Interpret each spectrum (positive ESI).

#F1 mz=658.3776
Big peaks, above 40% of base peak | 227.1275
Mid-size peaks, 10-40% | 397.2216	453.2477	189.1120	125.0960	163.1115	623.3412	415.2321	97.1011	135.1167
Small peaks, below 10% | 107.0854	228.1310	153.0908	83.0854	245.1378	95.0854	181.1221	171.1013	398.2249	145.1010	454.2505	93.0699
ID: Losses from the precursor: H2O + NH3 to 623.3412. By mass alone: 163.1115 C11H15O+, 135.1167 C10H15+, 125.0960 C8H13O+, 107.0854 C8H11+, 97.1011 C7H13+, 95.0854 C7H11+, 83.0854 C6H11+. Candidate ion formulas, none certain: C33H56NO12+ (94% of fragment height). Retention time: 370 s.

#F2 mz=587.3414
Big peaks, above 40% of base peak | 227.1274 [C12H19O4+]	189.1119 [C9H17O4+]	125.0959 [C8H13O+]	399.2373 [C21H35O7+ loss of C9H16O4]	97.1011 [C7H13+]
Mid-size peaks, 10-40% | 109.1011 [C8H13+]	89.0595 [C4H9O2+]	569.3304 [C30H49O10+ loss of H2O]	397.2209 [C21H33O7+ loss of C9H18O4]	415.2321 [C21H35O8+ loss of C9H16O3]	67.0543 [C5H7+]	381.2263 [C21H33O6+]	107.0854 [C8H11+]	59.0493 [C3H7O+]	133.0858 [C6H13O3+]	173.1169 [C9H17O3+]	551.3209 [C30H47O9+ loss of 2 H2O]	83.0854 [C6H11+]	171.1012 [C9H15O3+]	153.0906 [C9H13O2+]	71.0854 [C5H11+]	55.0545 [C4H7+]
ID: Best ion formula, uncertain: C30H51O11+. Retention time: 371 s.

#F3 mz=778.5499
Big peaks, above 40% of base peak | 89.0596 [C4H9O2+]	133.0858 [C6H13O3+]
Mid-size peaks, 10-40% | 71.0855 [C5H11+]	177.1119 [C8H17O4+]	57.0701 [C4H9+]	85.1011 [C6H13+]	87.0439 [C4H7O2+]
Small peaks, below 10% | 117.0908 [C6H13O2+]	73.0647 [C4H9O+]	215.2002 [C13H27O2+]	130.0862	259.2266 [C15H31O3+]	131.0702	778.5497 [C37H80NO15+ precursor]	59.0493	171.1738	221.1377	227.1276	69.0699	175.0964	127.1481	107.0702
ID: [M+NH4]+ of C37H76O15; a weak lead is CCCCCCCCCOCCOCCOCCOCCOCCOCCOCCOCCOCCOCCOCCOCCOCCOCCO or something close to it. Retention time: 370 s.
Possible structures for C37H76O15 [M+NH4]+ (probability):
- CCCCCCCCCOCCOCCOCCOCCOCCOCCOCCOCCOCCOCCOCCOCCOCCOCCO, p=38%
- none of these, p=62%

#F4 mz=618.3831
Big peaks, above 40% of base peak | 227.1274 [C12H19O4+]	413.2528 [C22H37O7+]	189.1119 [C9H17O4+]	125.0959 [C8H13O+]	397.2216 [C21H33O7+]
Mid-size peaks, 10-40% | 583.3470 [C31H51O10+ loss of H2O + NH3]	97.1011 [C7H13+]	415.2323 [C21H35O8+]	123.1167 [C9H15+]	187.1327 [C10H19O3+]	83.0854 [C6H11+]	81.0699 [C6H9+]
Small peaks, below 10% | 171.1013 [C9H15O3+]	245.1376 [C12H21O5+]	153.0907 [C9H13O2+]	107.0855 [C8H11+]	133.1011 [C10H13+]	67.0543 [C5H7+]	228.1308	414.2551	109.1012 [C8H13+]	584.3513
ID: Best ion formula, uncertain: C31H56NO11+. Retention time: 372 s.

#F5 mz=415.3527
Big peaks, above 40% of base peak | 160.0966 [C7H14NO3+]
Mid-size peaks, 10-40% | 119.0854 [C9H11+]	125.0960 [C8H13O+]
Small peaks, below 10% | 97.1011 [C7H13+]	189.1120 [C9H17O4+]	369.1786	227.1277 [C12H19O4+ loss of C11H28N2]	161.1003	107.0856	83.0853	55.0546	312.2885	392.1954	289.2229
ID: Best ion formula, uncertain: C23H47N2O4+. Another ion of the same compound would help confirm this. Retention time: 376 s.

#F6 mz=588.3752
Big peaks, above 40% of base peak | 59.0494 [C3H7O+]	401.2291	125.0959 [C8H13O+]	227.1271 [C12H19O4+]
Mid-size peaks, 10-40% | 89.0596 [C4H9O2+]	97.1011 [C7H13+]	107.0854 [C8H11+]	189.1121 [C9H17O4+]	87.0439 [C4H7O2+]	143.1066 [C8H15O2+]	81.0698 [C6H9+]	109.1011 [C8H13+]	95.0854 [C7H11+]	93.0698 [C7H9+]	109.0647 [C7H9O+]	245.1374 [C12H21O5+]	133.0862 [C6H13O3+]	99.0438 [C5H7O2+]	83.0852 [C6H11+]	588.3807	83.0491 [C5H7O+]	95.0489 [C6H7O+]
ID: Likely formula C30H50O10 ([M+NH4]+, ion C30H54NO10+). Retention time: 380 s.

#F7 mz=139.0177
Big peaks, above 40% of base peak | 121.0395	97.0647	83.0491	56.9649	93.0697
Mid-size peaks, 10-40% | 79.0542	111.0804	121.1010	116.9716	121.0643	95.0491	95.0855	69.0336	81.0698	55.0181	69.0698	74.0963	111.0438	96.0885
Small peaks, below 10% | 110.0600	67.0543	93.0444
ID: By mass alone: 93.0444 C5H5N2+. Retention time: 371 s.

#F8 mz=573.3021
Big peaks, above 40% of base peak | 313.2733 [C19H37O3+]
Mid-size peaks, 10-40% | 155.0101 [C3H8O5P+]	57.0701 [C4H9+]	71.0855 [C5H11+]	95.0854 [C7H11+]
Small peaks, below 10% | 85.1010 [C6H13+]	314.2764	98.9840 [H4O4P+]	89.0596 [C4H9O2+]	109.1010 [C8H13+]	81.0698 [C6H9+]	83.0854 [C6H11+]	125.0960 [C8H13O+]	97.1011 [C7H13+]	59.0494 [C3H7O+]	227.1274	133.0859	393.2394	103.0389	239.2360	67.0543	69.0698
ID: Likely the lipid LPI 16:0 (C25H49O12P, [M+H]+). Retention time: 373 s.

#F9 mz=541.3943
Big peaks, above 40% of base peak | 89.0595 [C4H9O2+]	133.0857 [C6H13O3+]
Mid-size peaks, 10-40% | 71.0855 [C5H11+]	85.1011 [C6H13+]	57.0701 [C4H9+]	177.1119 [C8H17O4+]
Small peaks, below 10% | 73.0647 [C4H9O+]	87.0439 [C4H7O2+]	117.0908 [C6H13O2+]	130.0861	125.0959 [C8H13O+]	215.2002 [C13H27O2+]	189.1119 [C9H17O4+]	109.1011 [C8H13+]	97.1011	69.0699	107.0702	127.1480	171.1740	67.0543	227.1274	369.2264
ID: [M+H]+ of C27H56O10; a weak lead is CCCCCCCCCOCCOCCOCCOCCOCCOCCOCCOCCOCCO or something close to it. Likely class: Organooxygen compounds. Retention time: 369 s.
Possible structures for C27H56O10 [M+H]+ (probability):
- CCCCCCCCCOCCOCCOCCOCCOCCOCCOCCOCCOCCO, p=41%
- none of these, p=59%

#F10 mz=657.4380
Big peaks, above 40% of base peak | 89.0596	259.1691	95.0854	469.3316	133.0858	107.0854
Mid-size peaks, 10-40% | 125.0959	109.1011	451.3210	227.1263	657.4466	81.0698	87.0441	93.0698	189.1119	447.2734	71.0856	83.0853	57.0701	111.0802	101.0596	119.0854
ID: By mass alone: 133.0858 C6H13O3+, 125.0959 C8H13O+, 119.0854 C9H11+, 111.0802 C7H11O+, 109.1011 C8H13+, 107.0854 C8H11+, 101.0596 C5H9O2+, 95.0854 C7H11+, 93.0698 C7H9+, 89.0596 C4H9O2+, 87.0441 C4H7O2+, 83.0853 C6H11+, 81.0698 C6H9+, 71.0856 C5H11+, 57.0701 C4H9+. Possible markers: 133.0858 (polyethylene glycol unit), 89.0596 (polyethylene glycol unit). Retention time: 381 s.

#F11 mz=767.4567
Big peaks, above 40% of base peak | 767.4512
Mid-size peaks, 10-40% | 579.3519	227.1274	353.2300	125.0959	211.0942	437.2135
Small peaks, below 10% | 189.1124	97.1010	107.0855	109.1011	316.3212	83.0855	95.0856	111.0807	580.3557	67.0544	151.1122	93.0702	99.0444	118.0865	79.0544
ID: By mass alone: 151.1122 C10H15O+, 125.0959 C8H13O+, 118.0865 C5H12NO2+, 111.0807 C7H11O+, 109.1011 C8H13+, 107.0855 C8H11+, 99.0444 C5H7O2+, 97.1010 C7H13+, 95.0856 C7H11+, 93.0702 C7H9+, 83.0855 C6H11+, 79.0544 C6H7+, 67.0544 C5H7+. Retention time: 374 s.

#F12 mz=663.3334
Big peaks, above 40% of base peak | 663.3318 [C33H52NaO12+ precursor]	249.1095 [C12H18NaO4+]
Mid-size peaks, 10-40% | 475.2293 [C24H36NaO8+ loss of C9H16O4]	437.2137 [C21H34NaO8+]	227.1274 [C12H19O4+]
Small peaks, below 10% | 211.0940 [C9H16NaO4+]	125.0960 [C8H13O+]	97.1011 [C7H13+]	189.1119 [C9H17O4+]	163.1116 [C11H15O+]	95.0854 [C7H11+]	107.0854 [C8H11+]	250.1130	135.1165 [C10H15+]	476.2333	109.1012 [C8H13+]	81.0698 [C6H9+]	83.0854 [C6H11+]	99.0441 [C5H7O2+]	121.1010 [C9H13+]	59.0493 [C3H7O+]	55.0546 [C4H7+]
ID: Best ion formula, uncertain: C33H52NaO12+. Another ion of the same compound would help confirm this. Retention time: 371 s.

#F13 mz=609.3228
Big peaks, above 40% of base peak | 609.3223 [C30H50NaO11+ precursor]
Mid-size peaks, 10-40% | 421.2179 [C21H34NaO7+ loss of C9H16O4]	227.1274 [C12H19O4+]	211.0939 [C9H16NaO4+]	437.2139 [C21H34NaO8+ loss of C9H16O3]	125.0960 [C8H13O+]	195.0990 [C9H16NaO3+]
Small peaks, below 10% | 321.1465	189.1120 [C9H17O4+]	97.1011 [C7H13+]	109.1011 [C8H13+]	107.0854 [C8H11+]	311.1265 [C19H19O4+]	67.0542 [C5H7+]	83.0854 [C6H11+]	81.0699 [C6H9+]	95.0853 [C7H11+]	55.0544 [C4H7+]	399.2372 [C21H35O7+]	591.3476	422.2208	135.0800 [C9H11O+]
ID: Best ion formula, uncertain: C30H50NaO11+. Retention time: 371 s.

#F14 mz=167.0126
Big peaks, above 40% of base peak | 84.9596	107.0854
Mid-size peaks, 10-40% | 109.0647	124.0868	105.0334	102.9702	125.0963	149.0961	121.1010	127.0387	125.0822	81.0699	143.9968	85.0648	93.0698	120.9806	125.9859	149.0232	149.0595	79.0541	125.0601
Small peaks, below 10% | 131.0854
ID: Likely calcium adduct ion: CaC5H7N2O2+. A better scan would help confirm this. Retention time: 372 s.

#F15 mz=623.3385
Big peaks, above 40% of base peak | 623.3374 [C31H52NaO11+ precursor]
Mid-size peaks, 10-40% | 435.2348 [C22H36NaO7+ loss of C9H16O4]	209.1146 [C10H18NaO3+]	227.1274 [C12H19O4+]	211.0938 [C9H16NaO4+]	437.2143 [C21H34NaO8+ loss of C10H18O3]
Small peaks, below 10% | 125.0960 [C8H13O+]	189.1119 [C9H17O4+]	97.1011 [C7H13+]	123.1168 [C9H15+]	107.0854 [C8H11+]	81.0698 [C6H9+]	133.1010 [C10H13+]	436.2380	93.0698 [C7H9+]	163.1117 [C11H15O+]	95.0854 [C7H11+]	83.0854 [C6H11+]	109.1009 [C8H13+]	153.0912 [C9H13O2+]	67.0543 [C5H7+]	397.2195 [C19H34NaO7+]
ID: Likely formula C31H52O11 ([M+Na]+, ion C31H52NaO11+). Retention time: 373 s.

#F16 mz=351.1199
Big peaks, above 40% of base peak | 351.1197 [C19H20NaO5+ precursor]
Mid-size peaks, 10-40% | 311.1255
Small peaks, below 10% | 142.9384	95.0854 [C7H11+]	71.0856 [C5H11+]	81.0696 [C6H9+]	107.0853 [C8H11+]	227.2006	121.1010 [C9H13+]	151.1116 [C10H15O+]	109.1010 [C8H13+]	277.2157	133.1008 [C10H13+]	67.0542 [C5H7+]	99.0803 [C6H11O+]	93.0698 [C7H9+]	125.0961 [C8H13O+]	135.1166 [C10H15+]	95.0490 [C6H7O+]	119.0854 [C9H11+]	147.1169 [C11H15+]	101.0596 [C5H9O2+]
ID: Tentatively 2-(2-benzoyloxyethoxy)ethyl 4-methylbenzoate, Cc1ccc(C(=O)OCCOCCOC(=O)c2ccccc2)cc1 (C19H20O5, [M+Na]+). Likely class: Benzene and substituted derivatives. Another ion of the same compound would help confirm this. Retention time: 379 s.

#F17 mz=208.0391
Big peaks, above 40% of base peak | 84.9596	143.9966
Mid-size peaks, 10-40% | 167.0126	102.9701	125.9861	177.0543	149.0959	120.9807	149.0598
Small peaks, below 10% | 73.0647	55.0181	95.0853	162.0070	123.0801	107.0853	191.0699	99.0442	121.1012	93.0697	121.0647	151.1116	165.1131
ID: Likely calcium adduct ion: CaC7H10N3O2+. A better scan would help confirm this. Retention time: 374 s.

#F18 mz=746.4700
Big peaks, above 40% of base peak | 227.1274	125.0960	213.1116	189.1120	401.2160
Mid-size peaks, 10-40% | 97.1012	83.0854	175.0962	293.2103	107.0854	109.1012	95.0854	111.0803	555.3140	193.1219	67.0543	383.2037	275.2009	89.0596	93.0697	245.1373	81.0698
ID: By mass alone: 125.0960 C8H13O+, 111.0803 C7H11O+, 109.1012 C8H13+, 107.0854 C8H11+, 97.1012 C7H13+, 95.0854 C7H11+, 93.0697 C7H9+, 89.0596 C4H9O2+, 83.0854 C6H11+, 81.0698 C6H9+, 67.0543 C5H7+. Possible markers: 89.0596 (polyethylene glycol unit). Retention time: 379 s.

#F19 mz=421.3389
Big peaks, above 40% of base peak | 421.3394 [C23H46N2NaO3+ precursor]
Mid-size peaks, 10-40% | 126.0524 [C4H9NNaO2+]	363.3339 [C21H44N2NaO+ loss of C2H2O2]	318.2761 [C19H37NNaO+ loss of C4H9NO2]	296.2942 [C19H38NO+ loss of C4H8NNaO2]
Small peaks, below 10% | 364.3371	319.2795	297.2982	227.2003	127.0558	71.0855	57.0702	359.3034
ID: [M+Na]+ of C23H46N2O3; probably pendecamaine, CCCCCCCCCCCCCCCC(=O)NCCC[N+](C)(C)CC(=O)[O-] or a near isomer. Retention time: 384 s.
Possible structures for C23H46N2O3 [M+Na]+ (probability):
- pendecamaine, CCCCCCCCCCCCCCCC(=O)NCCC[N+](C)(C)CC(=O)[O-], p=77%
- none of these, p=23%

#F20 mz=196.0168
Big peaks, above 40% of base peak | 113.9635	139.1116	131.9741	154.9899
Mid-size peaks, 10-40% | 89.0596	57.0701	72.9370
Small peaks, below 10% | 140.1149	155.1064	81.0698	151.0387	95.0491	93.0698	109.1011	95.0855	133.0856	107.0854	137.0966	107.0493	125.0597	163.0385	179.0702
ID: Likely iron adduct ion: FeC6H10N3O+. A better scan would help confirm this. Retention time: 378 s.

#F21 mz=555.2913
Big peaks, above 40% of base peak | 155.0102 [C3H8O5P+]	313.2733 [C19H37O3+]
Mid-size peaks, 10-40% | 98.9841 [H4O4P+]	57.0701 [C4H9+]	95.0854 [C7H11+]	71.0855 [C5H11+]
Small peaks, below 10% | 81.0698 [C6H9+]	85.1011 [C6H13+]	83.0854 [C6H11+]	109.1011 [C8H13+]	239.2367 [C16H31O+]	314.2768	97.1011 [C7H13+]	317.0630 [C9H18O10P+]	67.0543 [C5H7+]	393.2396 [C19H38O6P+ loss of C6H10O5]	123.1167 [C9H15+]	125.0959 [C8H13O+]	109.0283 [C6H5O2+]	69.0698 [C5H9+]	401.2891	81.0334
ID: Likely the lipid LPI 16:0 (C25H49O12P, [M+H-H2O]+). Retention time: 374 s.

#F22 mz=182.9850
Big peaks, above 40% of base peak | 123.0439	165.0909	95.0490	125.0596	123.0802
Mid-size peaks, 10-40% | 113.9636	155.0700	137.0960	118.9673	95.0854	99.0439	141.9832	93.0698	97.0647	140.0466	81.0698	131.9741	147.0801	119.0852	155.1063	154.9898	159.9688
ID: Likely inorganic or metal-containing ion. A better scan would help confirm this. Retention time: 380 s.

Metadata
Source given for the study: built environment
MS platform: Q Exactive
Material: metal surface swab
Extract: 50% ethanol
Setting: office building
Surface location: garbage_can
Method: C18 positive ESI Q Exactive Plus
Project: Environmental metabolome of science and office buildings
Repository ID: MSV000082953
